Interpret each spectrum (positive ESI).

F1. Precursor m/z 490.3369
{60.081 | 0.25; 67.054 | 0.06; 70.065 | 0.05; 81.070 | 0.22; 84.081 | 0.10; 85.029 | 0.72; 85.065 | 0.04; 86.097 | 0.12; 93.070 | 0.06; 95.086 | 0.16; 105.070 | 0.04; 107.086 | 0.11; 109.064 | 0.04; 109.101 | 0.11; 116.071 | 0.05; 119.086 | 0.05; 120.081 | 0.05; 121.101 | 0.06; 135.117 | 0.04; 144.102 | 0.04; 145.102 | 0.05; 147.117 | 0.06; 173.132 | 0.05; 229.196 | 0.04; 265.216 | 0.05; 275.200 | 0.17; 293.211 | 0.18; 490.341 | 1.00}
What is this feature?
Small ions: 173.132 C13H17+, 147.117 C11H15+, 145.102 C11H13+, 144.102 C7H14NO2+, 135.117 C10H15+, 121.101 C9H13+, 120.081 C8H10N+, 119.086 C9H11+, 116.071 C5H10NO2+, 109.101 C8H13+, 107.086 C8H11+, 105.070 C8H9+, 95.086 C7H11+, 93.070 C7H9+, 86.097 C5H12N+, 85.065 C5H9O+, 85.029 C4H5O2+, 84.081 C5H10N+, 81.070 C6H9+, 70.065 C4H8N+, 67.054 C5H7+, 60.081 C3H10N+. Observed at 227 s.

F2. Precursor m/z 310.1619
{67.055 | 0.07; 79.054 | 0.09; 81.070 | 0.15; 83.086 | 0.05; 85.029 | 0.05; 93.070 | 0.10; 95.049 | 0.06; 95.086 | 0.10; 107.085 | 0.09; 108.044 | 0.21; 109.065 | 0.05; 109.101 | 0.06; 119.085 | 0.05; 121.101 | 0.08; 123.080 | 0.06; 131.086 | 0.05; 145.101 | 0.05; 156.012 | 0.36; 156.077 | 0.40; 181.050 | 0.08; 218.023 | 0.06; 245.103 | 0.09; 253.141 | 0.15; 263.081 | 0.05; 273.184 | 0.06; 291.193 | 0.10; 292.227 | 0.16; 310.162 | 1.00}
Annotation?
Small ions: 145.101 C11H13+, 131.086 C10H11+, 123.080 C8H11O+, 121.101 C9H13+, 119.085 C9H11+, 109.101 C8H13+, 109.065 C7H9O+, 108.044 C6H6NO+, 107.085 C8H11+, 95.086 C7H11+, 95.049 C6H7O+, 93.070 C7H9+, 85.029 C4H5O2+, 83.086 C6H11+, 81.070 C6H9+, 79.054 C6H7+, 67.055 C5H7+. Observed at 227 s.

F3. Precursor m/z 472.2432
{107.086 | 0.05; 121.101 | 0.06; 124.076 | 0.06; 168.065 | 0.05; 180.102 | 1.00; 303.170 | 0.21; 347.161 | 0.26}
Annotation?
Small ions: 168.065 C8H10NO3+, 124.076 C7H10NO+, 121.101 C9H13+. Formula candidates: C25H34N3O6+ (score 0.46, explains 94%). Observed at 227 s.

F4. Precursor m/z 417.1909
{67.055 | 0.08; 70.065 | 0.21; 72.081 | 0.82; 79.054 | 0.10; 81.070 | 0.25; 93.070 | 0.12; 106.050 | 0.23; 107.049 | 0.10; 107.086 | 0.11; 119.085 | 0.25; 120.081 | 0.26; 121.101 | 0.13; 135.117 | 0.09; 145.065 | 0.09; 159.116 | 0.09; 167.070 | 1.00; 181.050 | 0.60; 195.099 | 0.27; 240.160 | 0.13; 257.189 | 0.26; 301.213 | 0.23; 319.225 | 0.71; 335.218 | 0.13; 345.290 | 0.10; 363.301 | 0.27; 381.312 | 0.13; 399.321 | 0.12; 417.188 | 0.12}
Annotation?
Small ions: 159.116 C12H15+, 135.117 C10H15+, 121.101 C9H13+, 120.081 C8H10N+, 119.085 C9H11+, 107.086 C8H11+, 107.049 C7H7O+, 106.050 C3H8NO3+, 93.070 C7H9+, 81.070 C6H9+, 79.054 C6H7+, 72.081 C4H10N+, 70.065 C4H8N+, 67.055 C5H7+. Observed at 228 s.

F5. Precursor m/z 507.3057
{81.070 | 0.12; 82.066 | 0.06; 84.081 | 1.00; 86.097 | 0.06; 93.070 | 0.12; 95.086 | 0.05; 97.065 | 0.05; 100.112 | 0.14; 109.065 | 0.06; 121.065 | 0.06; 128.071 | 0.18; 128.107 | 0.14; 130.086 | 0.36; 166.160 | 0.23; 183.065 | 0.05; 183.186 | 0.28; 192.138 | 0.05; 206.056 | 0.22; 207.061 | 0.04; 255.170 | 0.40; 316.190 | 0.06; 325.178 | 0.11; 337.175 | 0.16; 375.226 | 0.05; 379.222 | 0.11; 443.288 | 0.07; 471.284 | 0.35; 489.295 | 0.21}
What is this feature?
Neutral losses: H2O to 489.295, 2 H2O to 471.284. Formula candidates: C27H43N2O7+ (score 0.84, explains 91%). The first would be C27H42N2O7 as [M+H]+. Assuming C27H43N2O7+: fragment formulas: 489.295 C27H41N2O6+, 471.284 C27H39N2O5+, 379.222 C20H31N2O5+, 375.226 C21H31N2O4+, 337.175 C17H25N2O5+, 316.190 C19H26NO3+, 255.170 C13H23N2O3+, 192.138 C12H18NO+, 183.186 C11H23N2+, 183.065 C9H11O4+, 166.160 C11H20N+, 130.086 C6H12NO2+, 128.107 C7H14NO+, 128.071 C6H10NO2+, 121.065 C8H9O+, 109.065 C7H9O+, 100.112 C6H14N+, 97.065 C6H9O+, 95.086 C7H11+, 93.070 C7H9+, 86.097 C5H12N+, 84.081 C5H10N+, 82.066 C5H8N+, 81.070 C6H9+. Observed at 229 s.

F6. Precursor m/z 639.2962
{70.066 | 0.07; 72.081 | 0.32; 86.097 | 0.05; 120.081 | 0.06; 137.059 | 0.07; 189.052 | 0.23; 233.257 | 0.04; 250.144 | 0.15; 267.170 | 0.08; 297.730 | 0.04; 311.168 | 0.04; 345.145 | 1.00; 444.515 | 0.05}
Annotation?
Small ions: 120.081 C8H10N+, 86.097 C5H12N+, 72.081 C4H10N+, 70.066 C4H8N+. Observed at 230 s.

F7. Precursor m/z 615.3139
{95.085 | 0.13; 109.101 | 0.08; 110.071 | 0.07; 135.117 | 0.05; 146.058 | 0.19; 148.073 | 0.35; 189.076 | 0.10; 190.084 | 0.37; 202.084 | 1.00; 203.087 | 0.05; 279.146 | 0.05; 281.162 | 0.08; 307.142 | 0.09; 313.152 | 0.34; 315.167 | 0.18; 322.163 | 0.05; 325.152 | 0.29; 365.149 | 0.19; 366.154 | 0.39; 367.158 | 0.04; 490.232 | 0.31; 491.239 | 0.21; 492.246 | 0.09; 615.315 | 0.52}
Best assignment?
Tentatively Urobilinogen, CCC1=C(C)C(Cc2[nH]c(Cc3[nH]c(CC4NC(=O)C(C)=C4CC)c(C)c3CCC(=O)O)c(CCC(=O)O)c2C)NC1=O (C33H44N4O6, [M+Na]+). Class: Tetrapyrroles and derivatives. Observed at 230 s.
Possible structures for C33H44N4O6 [M+Na]+ (probability): 0.62 Urobilinogen, CCC1=C(C)C(Cc2[nH]c(Cc3[nH]c(CC4NC(=O)C(C)=C4CC)c(C)c3CCC(=O)O)c(CCC(=O)O)c2C)NC1=O; 0.04 CCC1=C(C)C(Cc2[nH]c(Cc3[nH]c(CC4NC(=O)C(CC)=C4C)c(C)c3CCC(=O)O)c(CCC(=O)O)c2C)NC1=O; 0.34 something else
Annotated peaks: m/z 95.085 C7H11+; m/z 109.101 C8H13+; m/z 110.071 C5H8N3+; m/z 135.117 C10H15+; m/z 146.058 C7H9NNaO+; m/z 148.073 C7H11NNaO+; m/z 189.076 C8H13O5+; m/z 190.084 C9H13NNaO2+; m/z 202.084 C10H13NNaO2+; m/z 281.162 C16H22N2NaO+; m/z 307.142 C17H20N2NaO2+; m/z 313.152 C16H22N2NaO3+; m/z 322.163 C15H25NNaO5+; m/z 325.152 C17H22N2NaO3+; m/z 365.149 C21H21N2O4+; m/z 491.239 C28H36NaO6+; m/z 492.246 C26H35N3NaO5+; m/z 615.315 precursor

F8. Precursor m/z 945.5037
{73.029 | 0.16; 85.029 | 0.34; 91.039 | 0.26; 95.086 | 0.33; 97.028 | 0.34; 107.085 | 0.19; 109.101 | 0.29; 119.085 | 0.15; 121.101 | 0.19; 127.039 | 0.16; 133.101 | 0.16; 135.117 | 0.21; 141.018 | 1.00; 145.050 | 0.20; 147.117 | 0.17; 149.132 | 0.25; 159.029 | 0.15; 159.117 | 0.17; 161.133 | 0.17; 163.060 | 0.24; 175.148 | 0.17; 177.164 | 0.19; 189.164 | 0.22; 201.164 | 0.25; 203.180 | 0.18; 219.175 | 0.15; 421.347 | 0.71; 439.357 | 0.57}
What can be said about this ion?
Ion C47H77O19+, likely [M+H]+ of C47H76O19; structure open. Observed at 231 s.
Possible structures for C47H76O19 [M+H]+ (probability): 0.15 Kudzusaponin SA2, CC1(C)CC2C3=CCC4C5(C)CCC(OC6OC(C(=O)O)C(O)C(O)C6OC6OC(CO)C(O)C(O)C6O)C(C)(CO)C5CCC4(C)C3(C)CCC2(C)C(OC2OCC(O)C(O)C2O)C1O; 0.85 something else
Annotated peaks: m/z 73.029 C3H5O2+; m/z 85.029 C4H5O2+; m/z 91.039 C3H7O3+; m/z 95.086 C7H11+; m/z 97.028 C5H5O2+; m/z 107.085 C8H11+; m/z 109.101 C8H13+; m/z 119.085 C9H11+; m/z 121.101 C9H13+; m/z 127.039 C6H7O3+; m/z 133.101 C10H13+; m/z 135.117 C10H15+; m/z 141.018 C6H5O4+; m/z 145.050 C6H9O4+; m/z 147.117 C11H15+; m/z 149.132 C11H17+; m/z 159.029 C6H7O5+; m/z 159.117 C12H15+; m/z 161.133 C12H17+; m/z 163.060 C6H11O5+; m/z 175.148 C13H19+; m/z 177.164 C13H21+; m/z 189.164 C14H21+; m/z 201.164 C15H21+; m/z 203.180 C15H23+; m/z 219.175 C15H23O+; m/z 421.347 C30H45O+; m/z 439.357 C30H47O2+

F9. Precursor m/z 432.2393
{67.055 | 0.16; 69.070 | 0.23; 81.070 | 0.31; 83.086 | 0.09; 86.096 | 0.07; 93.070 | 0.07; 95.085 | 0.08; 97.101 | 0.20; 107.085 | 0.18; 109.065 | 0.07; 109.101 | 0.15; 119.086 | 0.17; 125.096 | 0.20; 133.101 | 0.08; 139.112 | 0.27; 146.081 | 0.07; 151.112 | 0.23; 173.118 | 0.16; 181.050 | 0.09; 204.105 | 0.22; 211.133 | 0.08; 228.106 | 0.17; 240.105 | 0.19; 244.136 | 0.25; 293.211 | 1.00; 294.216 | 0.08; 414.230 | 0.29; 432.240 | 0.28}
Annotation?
Neutral losses: H2O to 414.230. Formula candidates: C21H38NO6S+ (score 0.54, explains 100%). The first would be C21H37NO6S as [M+H]+. Assuming C21H38NO6S+: main product ions: 414.230 C21H36NO5S+, 293.211 C18H29O3+, 244.136 C12H22NO2S+, 240.105 C12H18NO2S+, 228.106 C11H18NO2S+, 211.133 C12H19O3+, 204.105 C9H18NO2S+, 181.050 C9H9O4+, 173.118 C9H17O3+, 151.112 C10H15O+, 146.081 C6H12NO3+, 139.112 C9H15O+, 133.101 C10H13+, 125.096 C8H13O+, 119.086 C9H11+, 109.101 C8H13+, 109.065 C7H9O+, 107.085 C8H11+, 97.101 C7H13+, 95.085 C7H11+, 93.070 C7H9+, 86.096 C5H12N+, 83.086 C6H11+, 81.070 C6H9+, 69.070 C5H9+, 67.055 C5H7+. Observed at 231 s.

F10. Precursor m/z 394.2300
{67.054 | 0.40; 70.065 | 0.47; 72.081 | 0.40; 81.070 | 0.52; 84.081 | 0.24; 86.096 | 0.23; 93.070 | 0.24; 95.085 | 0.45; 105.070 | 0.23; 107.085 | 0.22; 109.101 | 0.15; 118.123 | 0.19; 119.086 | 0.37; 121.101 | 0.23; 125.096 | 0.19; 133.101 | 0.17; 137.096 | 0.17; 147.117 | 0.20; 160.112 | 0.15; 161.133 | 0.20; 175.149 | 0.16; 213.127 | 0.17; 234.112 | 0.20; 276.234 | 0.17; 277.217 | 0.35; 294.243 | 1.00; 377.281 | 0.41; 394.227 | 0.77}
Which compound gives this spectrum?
Small ions: 161.133 C12H17+, 160.112 C11H14N+, 147.117 C11H15+, 137.096 C9H13O+, 133.101 C10H13+, 125.096 C8H13O+, 121.101 C9H13+, 119.086 C9H11+, 118.123 C6H16NO+, 109.101 C8H13+, 107.085 C8H11+, 105.070 C8H9+, 95.085 C7H11+, 93.070 C7H9+, 86.096 C5H12N+, 84.081 C5H10N+, 81.070 C6H9+, 72.081 C4H10N+, 70.065 C4H8N+, 67.054 C5H7+. Observed at 231 s.

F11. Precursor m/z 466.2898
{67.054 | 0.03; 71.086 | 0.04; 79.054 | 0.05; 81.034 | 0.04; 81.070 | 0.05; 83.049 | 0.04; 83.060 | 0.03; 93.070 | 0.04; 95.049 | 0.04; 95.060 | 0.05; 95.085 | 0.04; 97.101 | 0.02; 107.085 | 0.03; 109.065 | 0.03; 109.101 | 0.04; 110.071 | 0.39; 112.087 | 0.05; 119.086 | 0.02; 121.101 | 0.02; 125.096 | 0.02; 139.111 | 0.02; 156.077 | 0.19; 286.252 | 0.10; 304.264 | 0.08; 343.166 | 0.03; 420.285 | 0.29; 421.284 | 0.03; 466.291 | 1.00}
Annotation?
Tentative composition C24H40N3O6+. Observed at 232 s.
Annotated peaks: m/z 67.054 C5H7+; m/z 71.086 C5H11+; m/z 79.054 C6H7+; m/z 81.034 C5H5O+; m/z 81.070 C6H9+; m/z 83.049 C5H7O+; m/z 83.060 C4H7N2+; m/z 93.070 C7H9+; m/z 95.049 C6H7O+; m/z 95.060 C5H7N2+; m/z 95.085 C7H11+; m/z 97.101 C7H13+; m/z 107.085 C8H11+; m/z 109.065 C7H9O+; m/z 109.101 C8H13+; m/z 110.071 C5H8N3+; m/z 112.087 C5H10N3+; m/z 119.086 C9H11+; m/z 121.101 C9H13+; m/z 125.096 C8H13O+; m/z 139.111 C9H15O+; m/z 156.077 C6H10N3O2+; m/z 286.252 C20H32N+; m/z 304.264 C20H34NO+; m/z 420.285 C23H38N3O4+ (loss of CH2O2); m/z 466.291 precursor

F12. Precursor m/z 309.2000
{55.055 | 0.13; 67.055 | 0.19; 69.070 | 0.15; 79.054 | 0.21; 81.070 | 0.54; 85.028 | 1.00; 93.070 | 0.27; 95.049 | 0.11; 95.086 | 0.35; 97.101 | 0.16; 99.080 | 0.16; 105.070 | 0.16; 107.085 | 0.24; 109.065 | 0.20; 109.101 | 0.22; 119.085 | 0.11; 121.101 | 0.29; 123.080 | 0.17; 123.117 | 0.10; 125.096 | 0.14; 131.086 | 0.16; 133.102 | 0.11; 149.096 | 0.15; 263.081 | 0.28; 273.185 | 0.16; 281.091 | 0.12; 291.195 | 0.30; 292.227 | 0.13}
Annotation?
Small ions: 149.096 C10H13O+, 133.102 C10H13+, 131.086 C10H11+, 125.096 C8H13O+, 123.117 C9H15+, 123.080 C8H11O+, 121.101 C9H13+, 119.085 C9H11+, 109.101 C8H13+, 109.065 C7H9O+, 107.085 C8H11+, 105.070 C8H9+, 99.080 C6H11O+, 97.101 C7H13+, 95.086 C7H11+, 95.049 C6H7O+, 93.070 C7H9+, 85.028 C4H5O2+, 81.070 C6H9+, 79.054 C6H7+, 69.070 C5H9+, 67.055 C5H7+, 55.055 C4H7+. Observed at 232 s.

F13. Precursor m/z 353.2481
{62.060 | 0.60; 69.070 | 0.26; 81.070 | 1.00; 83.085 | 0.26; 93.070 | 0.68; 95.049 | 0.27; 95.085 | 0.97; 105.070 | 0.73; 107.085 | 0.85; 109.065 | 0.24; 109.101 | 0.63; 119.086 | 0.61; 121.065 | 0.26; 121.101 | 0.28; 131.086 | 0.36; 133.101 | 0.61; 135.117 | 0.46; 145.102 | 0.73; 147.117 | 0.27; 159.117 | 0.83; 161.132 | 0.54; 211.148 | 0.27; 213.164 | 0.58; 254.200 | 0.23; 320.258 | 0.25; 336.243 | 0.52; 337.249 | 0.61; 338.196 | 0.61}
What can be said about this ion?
Small ions: 161.132 C12H17+, 159.117 C12H15+, 147.117 C11H15+, 145.102 C11H13+, 135.117 C10H15+, 133.101 C10H13+, 121.101 C9H13+, 121.065 C8H9O+, 119.086 C9H11+, 109.101 C8H13+, 109.065 C7H9O+, 107.085 C8H11+, 105.070 C8H9+, 95.085 C7H11+, 95.049 C6H7O+, 93.070 C7H9+, 83.085 C6H11+, 81.070 C6H9+, 69.070 C5H9+, 62.060 C2H8NO+. Observed at 233 s.

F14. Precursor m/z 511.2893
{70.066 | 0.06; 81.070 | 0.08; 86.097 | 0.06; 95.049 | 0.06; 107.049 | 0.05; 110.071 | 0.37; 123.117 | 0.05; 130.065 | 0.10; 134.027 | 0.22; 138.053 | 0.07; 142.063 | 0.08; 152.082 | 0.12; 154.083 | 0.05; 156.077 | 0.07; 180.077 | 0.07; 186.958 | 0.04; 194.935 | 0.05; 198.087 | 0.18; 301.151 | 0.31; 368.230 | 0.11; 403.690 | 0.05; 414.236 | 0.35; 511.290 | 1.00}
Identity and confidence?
Ion C26H40N4NaO5+, likely [M+Na]+ of C26H40N4O5; structure open. This scan alone may not settle the call. Observed at 234 s.
Annotated peaks: m/z 70.066 C4H8N+; m/z 81.070 C6H9+; m/z 86.097 C5H12N+; m/z 95.049 C6H7O+; m/z 107.049 C7H7O+; m/z 110.071 C5H8N3+; m/z 123.117 C9H15+; m/z 130.065 C9H8N+; m/z 138.053 C5H9NNaO2+; m/z 142.063 C8H9NNa+; m/z 152.082 C7H10N3O+; m/z 154.083 C6H13NNaO2+; m/z 180.077 C8H10N3O2+; m/z 198.087 C8H12N3O3+; m/z 368.230 C20H31N3NaO2+; m/z 414.236 C21H33N3NaO4+ (loss of C5H7NO); m/z 511.290 precursor

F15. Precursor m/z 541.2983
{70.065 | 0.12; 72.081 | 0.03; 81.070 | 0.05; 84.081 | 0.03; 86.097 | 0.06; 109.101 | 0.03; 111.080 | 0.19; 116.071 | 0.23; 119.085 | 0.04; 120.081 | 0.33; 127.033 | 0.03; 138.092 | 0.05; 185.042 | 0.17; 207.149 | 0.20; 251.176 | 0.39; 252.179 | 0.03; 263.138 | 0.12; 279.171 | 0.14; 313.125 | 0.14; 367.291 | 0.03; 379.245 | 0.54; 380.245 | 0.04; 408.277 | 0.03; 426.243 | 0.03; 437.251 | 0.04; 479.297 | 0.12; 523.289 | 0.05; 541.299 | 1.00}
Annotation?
Neutral losses: C6H10O5 to 379.245. Small ions: 138.092 C8H12NO+, 120.081 C8H10N+, 119.085 C9H11+, 116.071 C5H10NO2+, 111.080 C7H11O+, 109.101 C8H13+, 86.097 C5H12N+, 84.081 C5H10N+, 81.070 C6H9+, 72.081 C4H10N+, 70.065 C4H8N+. Observed at 234 s.

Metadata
Organism or sample type: Homo sapiens
Mass spectrometer: Q Exactive
Preparation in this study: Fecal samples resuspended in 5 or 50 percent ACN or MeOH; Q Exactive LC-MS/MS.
Extract: 5% acetonitrile
Material: feces
Data set: Fecal characterization test dataset
Keywords: feces
